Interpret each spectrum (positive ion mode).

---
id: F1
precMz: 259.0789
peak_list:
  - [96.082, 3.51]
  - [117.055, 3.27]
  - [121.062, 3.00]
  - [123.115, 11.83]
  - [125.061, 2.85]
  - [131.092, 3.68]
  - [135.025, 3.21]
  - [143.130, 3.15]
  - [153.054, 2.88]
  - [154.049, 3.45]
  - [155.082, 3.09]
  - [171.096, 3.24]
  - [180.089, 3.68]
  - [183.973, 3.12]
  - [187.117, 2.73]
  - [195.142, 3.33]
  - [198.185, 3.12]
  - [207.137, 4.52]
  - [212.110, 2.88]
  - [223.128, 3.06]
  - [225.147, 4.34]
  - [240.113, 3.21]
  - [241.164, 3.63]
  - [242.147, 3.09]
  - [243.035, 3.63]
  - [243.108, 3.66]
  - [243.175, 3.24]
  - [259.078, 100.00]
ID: By mass alone: 117.055 C5H9O3+. Retention time: 1.3 min.

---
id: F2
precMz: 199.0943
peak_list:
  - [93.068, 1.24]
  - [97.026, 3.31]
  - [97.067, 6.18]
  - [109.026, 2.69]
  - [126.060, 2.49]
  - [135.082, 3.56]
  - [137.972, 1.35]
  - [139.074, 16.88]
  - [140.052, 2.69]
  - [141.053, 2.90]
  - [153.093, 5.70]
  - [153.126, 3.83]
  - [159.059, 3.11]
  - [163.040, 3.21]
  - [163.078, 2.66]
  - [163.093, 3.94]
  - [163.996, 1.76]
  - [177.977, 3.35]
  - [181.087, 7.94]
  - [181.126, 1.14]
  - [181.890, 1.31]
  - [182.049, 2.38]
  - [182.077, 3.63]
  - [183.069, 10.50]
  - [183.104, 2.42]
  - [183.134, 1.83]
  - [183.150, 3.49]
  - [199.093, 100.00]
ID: Ion formula C8H16NaO4+; adduct and structure open. Another ion of the same compound would help confirm this. Retention time: 1.1 min.

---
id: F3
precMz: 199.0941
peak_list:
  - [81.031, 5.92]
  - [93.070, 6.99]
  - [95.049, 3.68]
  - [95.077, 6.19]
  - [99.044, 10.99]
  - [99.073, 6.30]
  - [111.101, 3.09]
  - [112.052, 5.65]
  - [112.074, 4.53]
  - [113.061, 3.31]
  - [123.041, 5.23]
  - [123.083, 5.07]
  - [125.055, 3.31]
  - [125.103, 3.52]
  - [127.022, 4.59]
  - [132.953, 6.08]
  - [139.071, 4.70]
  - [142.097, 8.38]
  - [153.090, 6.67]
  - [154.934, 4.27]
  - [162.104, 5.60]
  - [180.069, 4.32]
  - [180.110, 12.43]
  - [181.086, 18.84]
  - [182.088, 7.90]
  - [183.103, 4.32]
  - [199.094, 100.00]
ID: Ion formula C8H16NaO4+; adduct and structure open. Another ion of the same compound would help confirm this. Retention time: 1.0 min.

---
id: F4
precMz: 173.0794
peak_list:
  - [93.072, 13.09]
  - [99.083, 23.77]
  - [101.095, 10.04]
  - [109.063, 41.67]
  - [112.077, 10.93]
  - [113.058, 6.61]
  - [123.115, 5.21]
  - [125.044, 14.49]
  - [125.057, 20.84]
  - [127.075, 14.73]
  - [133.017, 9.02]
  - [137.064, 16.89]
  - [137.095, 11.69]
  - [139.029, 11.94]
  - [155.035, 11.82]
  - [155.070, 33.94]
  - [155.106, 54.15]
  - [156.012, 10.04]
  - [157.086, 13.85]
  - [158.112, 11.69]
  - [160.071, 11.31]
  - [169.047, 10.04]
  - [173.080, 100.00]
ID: Tentative composition C8H13O4+. A better scan would help confirm this. Retention time: 1.0 min.

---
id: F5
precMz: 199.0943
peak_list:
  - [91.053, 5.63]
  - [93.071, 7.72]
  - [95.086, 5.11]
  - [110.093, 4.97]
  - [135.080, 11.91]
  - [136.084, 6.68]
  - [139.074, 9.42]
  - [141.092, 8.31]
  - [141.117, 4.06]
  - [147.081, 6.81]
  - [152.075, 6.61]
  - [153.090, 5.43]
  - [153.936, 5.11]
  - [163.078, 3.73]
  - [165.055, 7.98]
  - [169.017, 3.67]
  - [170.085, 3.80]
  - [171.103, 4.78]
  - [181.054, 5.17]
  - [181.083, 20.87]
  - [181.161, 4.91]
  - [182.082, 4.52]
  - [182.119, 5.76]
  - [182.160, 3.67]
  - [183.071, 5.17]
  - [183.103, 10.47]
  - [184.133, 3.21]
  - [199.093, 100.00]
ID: Ion formula C8H16NaO4+; adduct and structure open. Another ion of the same compound would help confirm this. Retention time: 1.0 min.

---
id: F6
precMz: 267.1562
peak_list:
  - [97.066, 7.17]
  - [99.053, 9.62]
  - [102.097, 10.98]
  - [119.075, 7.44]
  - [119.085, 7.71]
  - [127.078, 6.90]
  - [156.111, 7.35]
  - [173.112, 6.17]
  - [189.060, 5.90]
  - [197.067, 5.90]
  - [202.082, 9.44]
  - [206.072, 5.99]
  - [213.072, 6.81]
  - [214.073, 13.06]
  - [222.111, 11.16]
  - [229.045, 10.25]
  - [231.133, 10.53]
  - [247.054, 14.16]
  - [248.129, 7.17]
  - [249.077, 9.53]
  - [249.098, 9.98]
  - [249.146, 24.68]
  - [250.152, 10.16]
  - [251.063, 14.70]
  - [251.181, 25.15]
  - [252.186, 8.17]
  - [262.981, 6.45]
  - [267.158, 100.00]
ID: Tentative composition C13H24NaO4+. This spectrum alone may not be enough to confirm it. Retention time: 1.2 min.

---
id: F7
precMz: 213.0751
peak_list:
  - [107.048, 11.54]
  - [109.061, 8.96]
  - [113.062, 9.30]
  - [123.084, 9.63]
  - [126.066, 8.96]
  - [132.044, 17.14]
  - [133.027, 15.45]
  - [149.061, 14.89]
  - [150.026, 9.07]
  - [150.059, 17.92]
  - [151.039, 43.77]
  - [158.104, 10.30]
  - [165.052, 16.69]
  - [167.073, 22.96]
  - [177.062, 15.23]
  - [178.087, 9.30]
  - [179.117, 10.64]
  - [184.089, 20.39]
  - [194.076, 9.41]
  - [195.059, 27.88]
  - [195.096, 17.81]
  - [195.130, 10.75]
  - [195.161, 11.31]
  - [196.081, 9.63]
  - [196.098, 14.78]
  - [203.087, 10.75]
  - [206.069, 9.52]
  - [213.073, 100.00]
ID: Tentative composition C10H13O5+. Retention time: 1.4 min.

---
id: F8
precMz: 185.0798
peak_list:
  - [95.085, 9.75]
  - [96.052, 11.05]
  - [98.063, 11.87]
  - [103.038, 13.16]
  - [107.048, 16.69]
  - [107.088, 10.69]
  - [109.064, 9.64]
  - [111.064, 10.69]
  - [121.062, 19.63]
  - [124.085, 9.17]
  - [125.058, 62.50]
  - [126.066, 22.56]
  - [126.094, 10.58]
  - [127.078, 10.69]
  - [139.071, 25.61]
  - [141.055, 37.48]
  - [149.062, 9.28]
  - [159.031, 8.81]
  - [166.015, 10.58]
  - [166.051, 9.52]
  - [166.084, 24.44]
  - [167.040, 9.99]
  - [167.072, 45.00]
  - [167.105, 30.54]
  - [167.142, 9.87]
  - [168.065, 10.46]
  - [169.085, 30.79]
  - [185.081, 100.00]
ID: Tentative composition C9H13O4+. Retention time: 1.0 min.

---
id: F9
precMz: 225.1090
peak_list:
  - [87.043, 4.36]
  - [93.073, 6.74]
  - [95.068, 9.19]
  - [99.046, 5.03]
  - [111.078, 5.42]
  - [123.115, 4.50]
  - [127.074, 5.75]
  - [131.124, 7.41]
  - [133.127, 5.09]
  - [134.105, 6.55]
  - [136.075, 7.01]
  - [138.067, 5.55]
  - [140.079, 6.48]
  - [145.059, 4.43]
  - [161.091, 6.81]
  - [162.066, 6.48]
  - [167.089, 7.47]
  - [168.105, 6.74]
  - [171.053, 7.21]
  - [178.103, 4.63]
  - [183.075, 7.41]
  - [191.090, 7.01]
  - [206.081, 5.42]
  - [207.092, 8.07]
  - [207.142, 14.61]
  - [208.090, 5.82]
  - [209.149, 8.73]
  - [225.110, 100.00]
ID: By mass alone: 161.091 C6H13N2O3+, 87.043 C4H7O2+. Retention time: 1.3 min.

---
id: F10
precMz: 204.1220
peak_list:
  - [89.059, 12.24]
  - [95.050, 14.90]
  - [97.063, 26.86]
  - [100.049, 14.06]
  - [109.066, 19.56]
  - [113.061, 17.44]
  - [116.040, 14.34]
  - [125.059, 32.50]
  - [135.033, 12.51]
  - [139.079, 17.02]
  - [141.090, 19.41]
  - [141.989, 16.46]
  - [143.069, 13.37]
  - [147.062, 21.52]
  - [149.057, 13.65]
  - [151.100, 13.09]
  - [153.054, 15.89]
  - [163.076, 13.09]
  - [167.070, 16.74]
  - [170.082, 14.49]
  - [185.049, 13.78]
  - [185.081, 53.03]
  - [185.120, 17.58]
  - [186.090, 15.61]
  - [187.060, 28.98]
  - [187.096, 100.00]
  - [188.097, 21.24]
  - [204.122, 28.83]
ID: Tentative composition C9H18NO4+. Some main peaks are unassigned, so the spectrum may be mixed. Retention time: 1.1 min.

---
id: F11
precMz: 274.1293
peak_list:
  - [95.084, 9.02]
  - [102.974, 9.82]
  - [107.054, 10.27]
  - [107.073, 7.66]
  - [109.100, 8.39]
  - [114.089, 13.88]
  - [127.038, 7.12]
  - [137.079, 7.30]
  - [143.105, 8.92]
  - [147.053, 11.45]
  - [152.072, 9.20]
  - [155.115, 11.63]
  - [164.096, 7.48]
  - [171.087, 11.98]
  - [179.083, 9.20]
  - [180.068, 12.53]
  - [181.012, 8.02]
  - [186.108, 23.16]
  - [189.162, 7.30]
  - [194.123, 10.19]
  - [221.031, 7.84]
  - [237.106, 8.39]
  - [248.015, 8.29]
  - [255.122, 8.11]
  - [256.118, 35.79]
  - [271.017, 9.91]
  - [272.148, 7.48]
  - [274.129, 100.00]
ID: Neutral losses: H2O to 256.118. Retention time: 1.3 min.

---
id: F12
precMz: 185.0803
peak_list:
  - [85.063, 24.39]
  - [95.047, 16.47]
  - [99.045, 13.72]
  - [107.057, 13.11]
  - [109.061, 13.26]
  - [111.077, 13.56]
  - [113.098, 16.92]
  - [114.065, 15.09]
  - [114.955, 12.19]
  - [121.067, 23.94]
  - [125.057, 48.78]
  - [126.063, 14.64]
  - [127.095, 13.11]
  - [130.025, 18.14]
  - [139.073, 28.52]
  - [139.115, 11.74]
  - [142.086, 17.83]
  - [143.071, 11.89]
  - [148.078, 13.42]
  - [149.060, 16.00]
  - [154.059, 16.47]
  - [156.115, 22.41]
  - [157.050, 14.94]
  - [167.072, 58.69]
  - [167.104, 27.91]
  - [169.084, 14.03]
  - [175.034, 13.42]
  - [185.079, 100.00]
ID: Ion formula C9H13O4+; adduct and structure open. Some main peaks are unassigned, so the spectrum may be mixed. Retention time: 1.0 min.

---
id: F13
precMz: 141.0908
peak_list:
  - [81.079, 5.62]
  - [82.024, 4.52]
  - [85.062, 3.16]
  - [95.086, 8.09, "C7H11+ loss of CH2O2"]
  - [97.031, 3.00]
  - [97.065, 66.16, "C6H9O+ loss of C2H4O"]
  - [98.067, 6.81]
  - [99.057, 4.47]
  - [99.090, 4.64]
  - [107.088, 4.02]
  - [112.057, 4.39]
  - [114.090, 4.27]
  - [123.040, 3.45]
  - [123.081, 7.31, "C8H11O+ loss of H2O"]
  - [131.974, 2.91]
  - [141.090, 100.00, "precursor"]
ID: Ion formula C8H13O2+; adduct and structure open. A better scan would help confirm this. Retention time: 1.0 min.

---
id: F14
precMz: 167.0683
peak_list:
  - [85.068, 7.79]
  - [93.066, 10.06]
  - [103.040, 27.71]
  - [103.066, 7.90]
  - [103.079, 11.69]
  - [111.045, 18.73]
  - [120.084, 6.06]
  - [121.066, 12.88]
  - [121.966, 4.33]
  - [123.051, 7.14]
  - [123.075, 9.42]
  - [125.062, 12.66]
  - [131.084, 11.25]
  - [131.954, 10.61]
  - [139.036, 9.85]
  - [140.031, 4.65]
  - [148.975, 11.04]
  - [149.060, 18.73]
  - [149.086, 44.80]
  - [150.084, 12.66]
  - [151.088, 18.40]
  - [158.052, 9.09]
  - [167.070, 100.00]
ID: Neutral losses: C2H4 to 139.036. By mass alone: 111.045 C6H7O2+. Retention time: 1.2 min.

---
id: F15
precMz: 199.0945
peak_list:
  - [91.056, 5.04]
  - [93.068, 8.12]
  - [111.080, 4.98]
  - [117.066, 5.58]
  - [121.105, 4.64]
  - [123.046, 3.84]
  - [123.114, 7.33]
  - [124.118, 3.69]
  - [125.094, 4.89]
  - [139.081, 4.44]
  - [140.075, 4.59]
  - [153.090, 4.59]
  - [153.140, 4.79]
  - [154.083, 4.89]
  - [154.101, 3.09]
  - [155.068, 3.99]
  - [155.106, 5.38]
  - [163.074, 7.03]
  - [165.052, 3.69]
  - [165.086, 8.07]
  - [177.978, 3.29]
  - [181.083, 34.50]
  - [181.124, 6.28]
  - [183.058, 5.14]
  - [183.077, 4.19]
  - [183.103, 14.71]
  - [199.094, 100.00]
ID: Ion formula C8H16NaO4+; adduct and structure open. Another ion of the same compound would help confirm this. Retention time: 1.2 min.

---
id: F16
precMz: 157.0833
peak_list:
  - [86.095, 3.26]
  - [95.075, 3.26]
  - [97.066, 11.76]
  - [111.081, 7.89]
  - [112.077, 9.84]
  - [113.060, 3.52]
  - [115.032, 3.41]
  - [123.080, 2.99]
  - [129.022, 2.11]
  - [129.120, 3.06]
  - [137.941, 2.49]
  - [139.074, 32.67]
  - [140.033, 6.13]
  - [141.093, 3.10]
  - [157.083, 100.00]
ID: By mass alone: 113.060 C6H9O2+. Retention time: 1.2 min.

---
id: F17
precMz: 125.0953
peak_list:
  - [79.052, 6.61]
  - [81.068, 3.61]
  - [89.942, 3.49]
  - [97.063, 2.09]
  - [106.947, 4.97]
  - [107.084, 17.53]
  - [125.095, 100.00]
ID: Tentative composition C8H13O+. A better scan would help confirm this. Retention time: 1.3 min.

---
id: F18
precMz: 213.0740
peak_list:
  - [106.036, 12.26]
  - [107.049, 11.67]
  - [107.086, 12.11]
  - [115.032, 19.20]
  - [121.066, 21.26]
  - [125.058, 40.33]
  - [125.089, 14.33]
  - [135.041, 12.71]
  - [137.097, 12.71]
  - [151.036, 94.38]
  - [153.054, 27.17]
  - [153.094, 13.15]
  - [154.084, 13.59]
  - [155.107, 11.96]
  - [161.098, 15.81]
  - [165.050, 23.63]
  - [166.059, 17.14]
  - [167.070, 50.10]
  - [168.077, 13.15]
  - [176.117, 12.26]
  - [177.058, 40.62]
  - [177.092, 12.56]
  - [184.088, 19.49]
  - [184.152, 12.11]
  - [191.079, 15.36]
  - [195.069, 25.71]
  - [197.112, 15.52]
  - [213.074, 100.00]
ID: Tentative composition C10H13O5+. A better scan would help confirm this. Some main peaks are unassigned, so the spectrum may be mixed. Retention time: 1.3 min.

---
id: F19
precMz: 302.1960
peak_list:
  - [87.042, 2.22]
  - [102.091, 25.34, "C5H12NO+"]
  - [123.114, 5.67]
  - [127.049, 2.42]
  - [127.077, 3.81]
  - [128.106, 2.22, "C7H14NO+ loss of C8H14O4"]
  - [137.059, 2.47, "C8H9O2+ loss of C7H19NO3"]
  - [139.112, 3.00, "C9H15O+ loss of C6H13NO4"]
  - [152.999, 2.22]
  - [154.034, 2.36]
  - [166.089, 2.28]
  - [166.128, 2.73]
  - [173.071, 3.06]
  - [179.104, 2.36]
  - [207.080, 2.73]
  - [209.114, 2.25]
  - [214.150, 3.50]
  - [225.076, 2.25]
  - [225.118, 2.28]
  - [237.147, 2.31, "C14H21O3+ loss of CH7NO2"]
  - [260.073, 2.36]
  - [266.171, 2.56]
  - [268.108, 2.25]
  - [282.091, 2.28]
  - [283.159, 3.03]
  - [284.106, 2.45]
  - [300.122, 2.45]
  - [302.195, 100.00, "precursor"]
ID: Tentative composition C15H28NO5+. Retention time: 1.0 min.

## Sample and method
Acquired on: maXis
Sample: run type: blank
Data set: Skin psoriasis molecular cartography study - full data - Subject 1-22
Keywords: Skin, Psoriasis
